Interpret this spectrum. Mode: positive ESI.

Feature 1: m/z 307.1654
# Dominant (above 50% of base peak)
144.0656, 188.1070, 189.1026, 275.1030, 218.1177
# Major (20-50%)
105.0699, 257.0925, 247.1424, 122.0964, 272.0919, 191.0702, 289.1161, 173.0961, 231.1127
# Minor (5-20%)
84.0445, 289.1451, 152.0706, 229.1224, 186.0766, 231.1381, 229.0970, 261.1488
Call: Ion formula probably C16H23N2O4+. (p = 0.72). Retention time: 337 s.
Assigned peaks: 84.0445 C4H6NO+ | 105.0699 C8H9+ | 122.0964 C8H12N+ | 144.0656 C6H10NO3+ | 152.0706 C8H10NO2+ | 173.0961 C12H13O+ | 186.0766 C8H12NO4+ | 188.1070 C12H14NO+ | 189.1026 C11H13N2O+ | 191.0702 C11H11O3+ | 218.1177 C13H16NO2+ | 229.0970 C13H13N2O2+ | 229.1224 C15H17O2+ | 231.1127 C13H15N2O2+ | 231.1381 C15H19O2+

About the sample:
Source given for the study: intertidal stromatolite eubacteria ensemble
Instrument: Q Exactive
Preparation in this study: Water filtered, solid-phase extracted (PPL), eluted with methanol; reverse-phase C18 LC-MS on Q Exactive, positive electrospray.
Sample metadata: method: C18 reverse phase, positive ESI, Q Exactive; site: S9; setting: marine water; material: pool water (dissolved organic matter)
Study: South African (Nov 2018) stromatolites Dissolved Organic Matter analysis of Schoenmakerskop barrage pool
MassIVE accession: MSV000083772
